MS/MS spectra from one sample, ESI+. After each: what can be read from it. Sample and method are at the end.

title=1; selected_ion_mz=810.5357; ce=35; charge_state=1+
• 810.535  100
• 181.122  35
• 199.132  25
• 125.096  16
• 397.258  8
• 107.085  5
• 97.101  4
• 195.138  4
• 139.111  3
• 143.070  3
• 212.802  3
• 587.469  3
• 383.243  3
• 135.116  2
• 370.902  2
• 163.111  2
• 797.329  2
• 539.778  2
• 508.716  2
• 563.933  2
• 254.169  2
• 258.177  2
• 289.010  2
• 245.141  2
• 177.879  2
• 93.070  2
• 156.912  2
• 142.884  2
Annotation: Main product ions: 397.258 C22H37O6+, 199.132 C11H19O3+, 181.122 C11H17O2+, 125.096 C8H13O+. [M+NH4]+ of C44H72O12; a weak lead is CCC1CC2CCC(O2)C(C)C(=O)OC(C(C)C)CC2CCC(O2)C(C)C(=O)OC(CC)CC2CCC(O2)C(C)C(=O)OC(C)CC2CCC(O2)C(C)C(=O)O1 or something close to it. tR 177 s.
Structure candidates for C44H72O12 [M+NH4]+, most likely first: Tetranactin, CCC1CC2CCC(O2)C(C)C(=O)OC(CC)CC2CCC(O2)C(C)C(=O)OC(CC)CC2CCC(O2)C(C)C(=O)OC(CC)CC2CCC(O2)C(C)C(=O)O1 0.30; CCC1CC2CCC(O2)C(C)C(=O)OC(C(C)C)CC2CCC(O2)C(C)C(=O)OC(CC)CC2CCC(O2)C(C)C(=O)OC(C)CC2CCC(O2)C(C)C(=O)O1 0.15; CCC1CC2CCC(O2)C(C)C(=O)OC(C)CC2CCC(O2)C(C)C(=O)OC(C(C)C)CC2CCC(O2)C(C)C(=O)OC(CC)CC2CCC(O2)C(C)C(=O)O1 0.10; other 0.45

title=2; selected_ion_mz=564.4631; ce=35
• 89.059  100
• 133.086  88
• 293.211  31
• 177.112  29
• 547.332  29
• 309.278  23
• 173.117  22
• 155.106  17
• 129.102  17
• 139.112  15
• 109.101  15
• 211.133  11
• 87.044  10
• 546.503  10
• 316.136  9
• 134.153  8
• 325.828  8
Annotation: Small ions: 173.117 C9H17O3+, 155.106 C9H15O2+, 89.059 C4H9O2+. No formula scored well. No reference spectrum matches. The spectrum may be mixed. tR 177 s.

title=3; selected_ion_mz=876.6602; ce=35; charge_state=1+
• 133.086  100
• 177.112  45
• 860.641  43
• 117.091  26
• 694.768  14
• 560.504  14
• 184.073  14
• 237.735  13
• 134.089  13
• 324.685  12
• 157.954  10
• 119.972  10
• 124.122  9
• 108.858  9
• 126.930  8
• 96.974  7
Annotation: [M+NH4]+ of C44H90O15; a weak lead is CCCCCCCCCCCCCCCCOCCOCCOCCOCCOCCOCCOCCOCCOCCOCCOCCOCCOCCOCCO or something close to it. This scan alone may not settle the call. tR 178 s.
Structure candidates for C44H90O15 [M+NH4]+, most likely first: CCCCCCCCCCCCCCCCOCCOCCOCCOCCOCCOCCOCCOCCOCCOCCOCCOCCOCCOCCO 0.27; other 0.73

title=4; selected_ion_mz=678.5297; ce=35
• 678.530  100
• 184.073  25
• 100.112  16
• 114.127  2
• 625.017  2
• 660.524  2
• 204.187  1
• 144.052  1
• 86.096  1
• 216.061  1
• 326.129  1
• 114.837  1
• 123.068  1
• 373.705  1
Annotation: Small ions: 114.127 C7H16N+, 100.112 C6H14N+, 86.096 C5H12N+. No formula scored well. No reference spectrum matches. tR 179 s.

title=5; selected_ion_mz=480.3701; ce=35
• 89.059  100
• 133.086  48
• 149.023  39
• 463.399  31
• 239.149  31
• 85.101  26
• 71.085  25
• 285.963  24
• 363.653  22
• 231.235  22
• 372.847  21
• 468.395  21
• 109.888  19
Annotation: Tentative composition C28H50NO5+. This scan alone may not settle the call. tR 179 s.

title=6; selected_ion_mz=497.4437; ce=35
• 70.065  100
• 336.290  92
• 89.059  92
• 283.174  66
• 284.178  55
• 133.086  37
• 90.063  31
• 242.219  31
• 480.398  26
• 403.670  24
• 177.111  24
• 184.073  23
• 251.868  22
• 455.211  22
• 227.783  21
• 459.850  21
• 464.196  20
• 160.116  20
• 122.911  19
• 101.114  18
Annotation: Small ions: 89.059 C4H9O2+, 70.065 C4H8N+. No formula scored well. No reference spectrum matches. tR 179 s.

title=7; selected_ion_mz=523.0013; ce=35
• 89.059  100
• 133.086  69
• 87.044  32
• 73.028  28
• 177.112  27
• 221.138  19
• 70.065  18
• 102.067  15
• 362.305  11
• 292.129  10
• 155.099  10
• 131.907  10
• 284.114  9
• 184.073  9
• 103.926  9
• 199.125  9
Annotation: Small ions: 89.059 C4H9O2+, 87.044 C4H7O2+, 73.028 C3H5O2+. No formula scored well. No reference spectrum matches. tR 180 s.

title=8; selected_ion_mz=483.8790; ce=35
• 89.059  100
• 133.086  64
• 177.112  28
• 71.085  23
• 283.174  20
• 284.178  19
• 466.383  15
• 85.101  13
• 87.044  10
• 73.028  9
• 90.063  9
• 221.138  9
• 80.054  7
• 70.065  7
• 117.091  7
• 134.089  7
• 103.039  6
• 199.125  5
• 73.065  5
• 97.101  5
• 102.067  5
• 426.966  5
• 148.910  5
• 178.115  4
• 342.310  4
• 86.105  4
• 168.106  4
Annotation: Small ions: 89.059 C4H9O2+, 85.101 C6H13+, 71.085 C5H11+. No formula scored well. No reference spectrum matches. The spectrum may be mixed. tR 180 s.

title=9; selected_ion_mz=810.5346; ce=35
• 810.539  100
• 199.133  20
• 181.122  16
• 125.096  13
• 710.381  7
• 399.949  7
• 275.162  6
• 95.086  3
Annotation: Assigned ions: 199.133 C11H19O3+, 181.122 C11H17O2+, 125.096 C8H13O+. [M+NH4]+ of C44H72O12; a weak lead is CCC1CC2CCC(O2)C(C)C(=O)OC(C(C)C)CC2CCC(O2)C(C)C(=O)OC(CC)CC2CCC(O2)C(C)C(=O)OC(C)CC2CCC(O2)C(C)C(=O)O1 or something close to it. tR 180 s.
Structure candidates for C44H72O12 [M+NH4]+, most likely first: Tetranactin, CCC1CC2CCC(O2)C(C)C(=O)OC(CC)CC2CCC(O2)C(C)C(=O)OC(CC)CC2CCC(O2)C(C)C(=O)OC(CC)CC2CCC(O2)C(C)C(=O)O1 0.30; CCC1CC2CCC(O2)C(C)C(=O)OC(C(C)C)CC2CCC(O2)C(C)C(=O)OC(CC)CC2CCC(O2)C(C)C(=O)OC(C)CC2CCC(O2)C(C)C(=O)O1 0.15; CCC1CC2CCC(O2)C(C)C(=O)OC(C)CC2CCC(O2)C(C)C(=O)OC(C(C)C)CC2CCC(O2)C(C)C(=O)OC(CC)CC2CCC(O2)C(C)C(=O)O1 0.10; other 0.45

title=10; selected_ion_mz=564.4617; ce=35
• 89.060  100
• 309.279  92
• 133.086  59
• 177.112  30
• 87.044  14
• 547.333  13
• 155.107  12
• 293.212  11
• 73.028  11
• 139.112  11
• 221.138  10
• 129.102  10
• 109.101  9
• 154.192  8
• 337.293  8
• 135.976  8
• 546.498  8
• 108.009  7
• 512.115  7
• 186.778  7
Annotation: Small ions: 155.107 C9H15O2+, 89.060 C4H9O2+, 87.044 C4H7O2+. No formula scored well. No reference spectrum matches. The spectrum may be mixed. tR 180 s.

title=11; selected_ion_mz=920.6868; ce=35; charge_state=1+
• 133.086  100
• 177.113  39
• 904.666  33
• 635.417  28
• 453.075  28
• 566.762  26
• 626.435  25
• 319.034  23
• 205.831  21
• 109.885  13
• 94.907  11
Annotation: Tentative composition C46H98NO16+. This scan alone may not settle the call. tR 181 s.

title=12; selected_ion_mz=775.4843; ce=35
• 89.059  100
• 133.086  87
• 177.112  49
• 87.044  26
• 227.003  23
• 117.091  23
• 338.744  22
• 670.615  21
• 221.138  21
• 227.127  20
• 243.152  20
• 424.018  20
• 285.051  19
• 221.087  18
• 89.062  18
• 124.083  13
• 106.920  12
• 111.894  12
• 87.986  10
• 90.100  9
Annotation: Small ions: 117.091 C6H13O2+, 89.059 C4H9O2+, 87.044 C4H7O2+. No formula scored well. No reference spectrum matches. The spectrum may be mixed. tR 182 s.

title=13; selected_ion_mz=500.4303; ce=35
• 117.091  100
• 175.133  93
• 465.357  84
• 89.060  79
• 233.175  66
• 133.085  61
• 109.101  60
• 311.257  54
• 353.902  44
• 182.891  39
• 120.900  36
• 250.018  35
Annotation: Tentative composition C29H58NO5+. This scan alone may not settle the call. tR 182 s.

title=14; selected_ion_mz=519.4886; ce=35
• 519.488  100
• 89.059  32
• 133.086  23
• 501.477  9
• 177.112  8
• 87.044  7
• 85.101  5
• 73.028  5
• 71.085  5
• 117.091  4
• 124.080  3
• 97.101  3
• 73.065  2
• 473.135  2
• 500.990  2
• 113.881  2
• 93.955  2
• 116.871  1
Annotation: Small ions: 89.059 C4H9O2+, 87.044 C4H7O2+, 85.101 C6H13+. No formula scored well. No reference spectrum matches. The spectrum may be mixed. tR 182 s.

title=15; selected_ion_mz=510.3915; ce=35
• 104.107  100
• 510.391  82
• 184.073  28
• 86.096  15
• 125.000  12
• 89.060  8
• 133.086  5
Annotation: Fragments: 184.073 C5H15NO4P+, 104.107 C5H14NO+. Likely the lipid LPC O-18:0 (C26H56NO6P, [M+H]+). tR 183 s.

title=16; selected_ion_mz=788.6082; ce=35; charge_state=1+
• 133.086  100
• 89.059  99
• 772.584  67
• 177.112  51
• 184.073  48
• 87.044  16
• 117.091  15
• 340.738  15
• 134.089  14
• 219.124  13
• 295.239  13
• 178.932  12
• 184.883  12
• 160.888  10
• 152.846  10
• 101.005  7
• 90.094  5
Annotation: Small ions: 117.091 C6H13O2+, 89.059 C4H9O2+, 87.044 C4H7O2+. No formula scored well. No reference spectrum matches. tR 183 s.

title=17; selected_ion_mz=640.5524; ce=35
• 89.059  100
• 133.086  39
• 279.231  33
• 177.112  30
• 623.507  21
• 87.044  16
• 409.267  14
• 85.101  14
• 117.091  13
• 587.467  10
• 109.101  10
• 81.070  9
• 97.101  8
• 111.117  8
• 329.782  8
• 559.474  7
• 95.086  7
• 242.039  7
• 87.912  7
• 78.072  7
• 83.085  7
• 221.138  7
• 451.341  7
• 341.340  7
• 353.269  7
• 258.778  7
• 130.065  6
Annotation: Small ions: 89.059 C4H9O2+, 87.044 C4H7O2+, 85.101 C6H13+. No formula scored well. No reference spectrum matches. The spectrum may be mixed. tR 184 s.

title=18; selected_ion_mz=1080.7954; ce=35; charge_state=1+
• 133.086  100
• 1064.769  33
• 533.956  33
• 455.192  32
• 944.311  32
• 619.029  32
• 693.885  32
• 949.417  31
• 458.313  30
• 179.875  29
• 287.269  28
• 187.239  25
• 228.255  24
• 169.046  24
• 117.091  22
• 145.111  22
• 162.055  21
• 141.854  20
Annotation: Small ions: 117.091 C6H13O2+. No formula scored well. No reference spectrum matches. tR 184 s.

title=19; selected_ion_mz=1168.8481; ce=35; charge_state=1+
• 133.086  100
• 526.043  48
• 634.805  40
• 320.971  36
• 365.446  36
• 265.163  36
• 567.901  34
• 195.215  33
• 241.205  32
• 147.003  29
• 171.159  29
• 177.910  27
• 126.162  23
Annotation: Tentative composition C58H122NO21+. This scan alone may not settle the call. Some main peaks are unassigned, so the spectrum may be mixed. tR 184 s.

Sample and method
Instrument: Obitrap ID-X Tribrid
Study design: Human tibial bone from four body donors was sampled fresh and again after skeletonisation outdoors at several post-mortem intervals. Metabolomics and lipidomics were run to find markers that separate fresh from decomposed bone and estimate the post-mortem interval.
Run type: pooled QC
Method: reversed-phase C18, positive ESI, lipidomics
Run details: material: Bone
Title: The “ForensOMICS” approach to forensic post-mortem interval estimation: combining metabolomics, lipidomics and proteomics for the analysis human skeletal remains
